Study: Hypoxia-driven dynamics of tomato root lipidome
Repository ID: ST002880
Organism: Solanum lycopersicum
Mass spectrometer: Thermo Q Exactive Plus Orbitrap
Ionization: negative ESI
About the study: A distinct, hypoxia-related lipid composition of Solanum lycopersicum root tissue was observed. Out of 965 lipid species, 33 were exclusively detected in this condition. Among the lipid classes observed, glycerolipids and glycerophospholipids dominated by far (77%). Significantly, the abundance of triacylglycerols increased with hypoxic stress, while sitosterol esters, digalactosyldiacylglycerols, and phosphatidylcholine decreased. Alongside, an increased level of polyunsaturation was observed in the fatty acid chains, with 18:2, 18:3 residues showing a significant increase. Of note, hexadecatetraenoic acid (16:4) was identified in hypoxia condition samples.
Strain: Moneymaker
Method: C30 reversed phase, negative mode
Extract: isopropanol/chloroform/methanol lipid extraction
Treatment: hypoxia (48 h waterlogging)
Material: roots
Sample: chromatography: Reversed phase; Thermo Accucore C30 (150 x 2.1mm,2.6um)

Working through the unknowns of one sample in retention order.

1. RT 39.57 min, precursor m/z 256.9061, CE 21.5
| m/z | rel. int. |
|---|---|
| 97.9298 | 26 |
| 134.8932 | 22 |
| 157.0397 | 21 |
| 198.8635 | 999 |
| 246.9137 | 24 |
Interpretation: Likely inorganic or metal-containing ion. Confidence 0.65.

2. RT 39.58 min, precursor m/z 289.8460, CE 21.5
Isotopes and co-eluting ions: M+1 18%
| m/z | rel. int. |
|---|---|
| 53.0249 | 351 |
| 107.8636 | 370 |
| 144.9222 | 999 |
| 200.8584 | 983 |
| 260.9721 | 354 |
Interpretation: Likely inorganic or metal-containing ion. Confidence 0.65.

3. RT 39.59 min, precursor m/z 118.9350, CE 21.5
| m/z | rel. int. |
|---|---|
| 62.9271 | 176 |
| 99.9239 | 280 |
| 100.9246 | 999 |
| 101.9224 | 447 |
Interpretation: Likely inorganic or metal-containing ion. A better scan would help confirm this. Confidence 0.78. The spectrum may be mixed.

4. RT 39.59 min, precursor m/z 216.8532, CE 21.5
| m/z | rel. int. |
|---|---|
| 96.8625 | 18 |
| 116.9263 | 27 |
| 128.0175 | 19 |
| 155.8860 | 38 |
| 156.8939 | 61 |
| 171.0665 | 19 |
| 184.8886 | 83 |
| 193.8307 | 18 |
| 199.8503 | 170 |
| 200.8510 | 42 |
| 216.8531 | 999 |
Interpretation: Likely inorganic or metal-containing ion. Confidence 0.80.

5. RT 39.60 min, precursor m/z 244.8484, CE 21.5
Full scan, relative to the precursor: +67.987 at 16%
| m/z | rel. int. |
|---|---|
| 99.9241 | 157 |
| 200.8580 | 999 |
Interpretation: Likely inorganic or metal-containing ion. A better scan would help confirm this. Confidence 0.78.

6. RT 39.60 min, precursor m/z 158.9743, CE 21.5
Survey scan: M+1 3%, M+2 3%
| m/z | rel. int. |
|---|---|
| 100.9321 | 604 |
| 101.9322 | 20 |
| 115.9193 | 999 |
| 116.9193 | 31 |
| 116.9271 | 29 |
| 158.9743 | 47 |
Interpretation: Likely inorganic or metal-containing ion. Confidence 0.80.

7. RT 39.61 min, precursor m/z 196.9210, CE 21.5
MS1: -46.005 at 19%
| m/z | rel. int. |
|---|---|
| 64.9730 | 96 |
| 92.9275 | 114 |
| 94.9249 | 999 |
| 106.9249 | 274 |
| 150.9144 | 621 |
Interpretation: Likely inorganic or metal-containing ion. A better scan would help confirm this. Confidence 0.78.

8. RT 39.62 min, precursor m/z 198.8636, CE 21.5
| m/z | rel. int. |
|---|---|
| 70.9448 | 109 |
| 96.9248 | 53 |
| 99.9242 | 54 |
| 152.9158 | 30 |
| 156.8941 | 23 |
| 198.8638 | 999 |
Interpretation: Likely inorganic or metal-containing ion. Confidence 0.65.

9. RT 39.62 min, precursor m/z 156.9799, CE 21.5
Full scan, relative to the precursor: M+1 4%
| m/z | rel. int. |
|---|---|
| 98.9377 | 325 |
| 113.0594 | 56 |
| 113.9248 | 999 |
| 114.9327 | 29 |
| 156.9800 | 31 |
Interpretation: Likely inorganic or metal-containing ion. Confidence 0.80.

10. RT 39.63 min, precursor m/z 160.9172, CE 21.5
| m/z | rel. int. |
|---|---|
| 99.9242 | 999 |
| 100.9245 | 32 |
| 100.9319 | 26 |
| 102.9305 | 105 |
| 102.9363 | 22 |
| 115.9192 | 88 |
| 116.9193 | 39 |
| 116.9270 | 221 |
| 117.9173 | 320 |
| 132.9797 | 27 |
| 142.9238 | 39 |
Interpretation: Likely inorganic or metal-containing ion. Confidence 0.80. The spectrum may be mixed.

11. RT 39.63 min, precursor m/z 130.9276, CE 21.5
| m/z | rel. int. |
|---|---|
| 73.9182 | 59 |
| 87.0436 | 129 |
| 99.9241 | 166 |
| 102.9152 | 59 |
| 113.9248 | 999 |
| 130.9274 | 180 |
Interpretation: Likely inorganic or metal-containing ion. Confidence 0.80.

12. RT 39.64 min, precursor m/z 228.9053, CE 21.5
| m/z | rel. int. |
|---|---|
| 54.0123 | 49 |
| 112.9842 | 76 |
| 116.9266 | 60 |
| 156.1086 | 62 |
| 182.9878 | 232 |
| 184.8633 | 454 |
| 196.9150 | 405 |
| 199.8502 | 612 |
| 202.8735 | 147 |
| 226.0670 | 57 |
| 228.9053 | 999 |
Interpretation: Likely inorganic or metal-containing ion. Confidence 0.80. The spectrum may be mixed.

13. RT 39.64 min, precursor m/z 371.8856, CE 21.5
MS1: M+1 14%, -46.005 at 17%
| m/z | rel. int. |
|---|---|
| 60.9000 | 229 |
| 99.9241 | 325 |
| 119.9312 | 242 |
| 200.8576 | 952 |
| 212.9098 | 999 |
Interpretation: Likely inorganic or metal-containing ion. Confidence 0.65.

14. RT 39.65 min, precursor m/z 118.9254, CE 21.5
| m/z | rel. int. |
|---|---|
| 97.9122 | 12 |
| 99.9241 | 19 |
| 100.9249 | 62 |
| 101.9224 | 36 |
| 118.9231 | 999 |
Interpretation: Likely inorganic or metal-containing ion. Confidence 0.80. The spectrum may be mixed.

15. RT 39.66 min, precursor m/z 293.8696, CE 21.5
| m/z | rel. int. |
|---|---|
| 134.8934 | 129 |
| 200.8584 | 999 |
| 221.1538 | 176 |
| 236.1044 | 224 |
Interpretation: Likely inorganic or metal-containing ion. Confidence 0.80.

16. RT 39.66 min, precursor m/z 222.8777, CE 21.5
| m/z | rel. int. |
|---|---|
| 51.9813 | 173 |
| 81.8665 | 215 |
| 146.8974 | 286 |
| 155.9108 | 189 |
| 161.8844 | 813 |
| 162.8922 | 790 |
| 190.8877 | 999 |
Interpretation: Likely inorganic or metal-containing ion. Confidence 0.80.

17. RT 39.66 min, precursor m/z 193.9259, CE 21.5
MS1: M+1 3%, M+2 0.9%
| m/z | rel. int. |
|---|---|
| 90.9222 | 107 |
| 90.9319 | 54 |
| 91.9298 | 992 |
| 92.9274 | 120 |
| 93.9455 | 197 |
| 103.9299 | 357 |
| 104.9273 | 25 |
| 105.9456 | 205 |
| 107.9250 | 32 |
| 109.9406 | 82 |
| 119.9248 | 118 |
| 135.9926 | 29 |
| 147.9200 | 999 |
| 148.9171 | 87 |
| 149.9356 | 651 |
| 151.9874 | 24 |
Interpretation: Likely inorganic or metal-containing ion. Confidence 0.80.

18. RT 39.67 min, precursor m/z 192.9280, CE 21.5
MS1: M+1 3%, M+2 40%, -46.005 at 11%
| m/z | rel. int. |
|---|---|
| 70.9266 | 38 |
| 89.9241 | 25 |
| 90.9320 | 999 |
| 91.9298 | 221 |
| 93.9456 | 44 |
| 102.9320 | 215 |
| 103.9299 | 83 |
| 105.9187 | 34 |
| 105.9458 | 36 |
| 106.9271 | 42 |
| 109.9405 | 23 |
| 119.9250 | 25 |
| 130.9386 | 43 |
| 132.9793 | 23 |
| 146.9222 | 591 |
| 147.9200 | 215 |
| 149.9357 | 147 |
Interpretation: Likely inorganic or metal-containing ion. Confidence 0.80.

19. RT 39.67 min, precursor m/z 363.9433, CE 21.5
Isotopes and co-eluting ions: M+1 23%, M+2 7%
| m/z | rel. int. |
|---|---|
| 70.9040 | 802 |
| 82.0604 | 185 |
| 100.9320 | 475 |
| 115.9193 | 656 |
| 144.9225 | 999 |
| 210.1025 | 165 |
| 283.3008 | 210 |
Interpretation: Likely inorganic or metal-containing ion. Confidence 0.80.

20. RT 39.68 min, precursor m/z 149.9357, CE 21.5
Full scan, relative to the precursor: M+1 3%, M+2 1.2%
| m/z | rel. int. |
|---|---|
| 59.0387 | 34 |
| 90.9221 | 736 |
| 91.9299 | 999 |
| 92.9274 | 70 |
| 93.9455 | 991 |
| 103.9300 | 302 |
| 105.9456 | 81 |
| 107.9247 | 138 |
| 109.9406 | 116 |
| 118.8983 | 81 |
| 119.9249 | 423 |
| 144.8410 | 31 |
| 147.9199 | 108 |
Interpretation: Likely inorganic or metal-containing ion. Confidence 0.80.

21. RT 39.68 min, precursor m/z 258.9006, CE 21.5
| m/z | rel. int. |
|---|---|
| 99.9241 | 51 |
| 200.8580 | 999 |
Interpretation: Likely inorganic or metal-containing ion. A better scan would help confirm this. Confidence 0.78.

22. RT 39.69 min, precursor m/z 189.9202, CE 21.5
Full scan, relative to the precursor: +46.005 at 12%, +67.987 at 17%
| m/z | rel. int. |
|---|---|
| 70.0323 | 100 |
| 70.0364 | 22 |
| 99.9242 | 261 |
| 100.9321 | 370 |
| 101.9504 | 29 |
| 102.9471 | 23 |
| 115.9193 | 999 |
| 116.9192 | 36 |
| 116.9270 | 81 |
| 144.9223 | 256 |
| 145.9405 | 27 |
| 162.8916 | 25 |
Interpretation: Likely inorganic or metal-containing ion. Confidence 0.80.

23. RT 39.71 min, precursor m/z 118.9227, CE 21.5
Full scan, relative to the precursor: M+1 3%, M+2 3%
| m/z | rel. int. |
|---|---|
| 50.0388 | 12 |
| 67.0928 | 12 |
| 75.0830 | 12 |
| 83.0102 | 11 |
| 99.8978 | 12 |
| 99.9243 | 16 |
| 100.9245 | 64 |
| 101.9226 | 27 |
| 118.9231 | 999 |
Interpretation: Likely inorganic or metal-containing ion. Confidence 0.80.

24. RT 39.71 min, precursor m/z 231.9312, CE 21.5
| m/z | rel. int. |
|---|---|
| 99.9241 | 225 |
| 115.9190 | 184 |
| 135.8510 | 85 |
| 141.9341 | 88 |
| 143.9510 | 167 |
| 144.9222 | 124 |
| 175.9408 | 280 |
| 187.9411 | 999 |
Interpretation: Likely inorganic or metal-containing ion. Confidence 0.80.

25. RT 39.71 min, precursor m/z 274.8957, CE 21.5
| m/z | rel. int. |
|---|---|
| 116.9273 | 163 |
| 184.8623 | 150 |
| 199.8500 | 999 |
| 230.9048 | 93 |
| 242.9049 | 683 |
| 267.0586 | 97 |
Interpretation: Likely inorganic or metal-containing ion. Confidence 0.80.
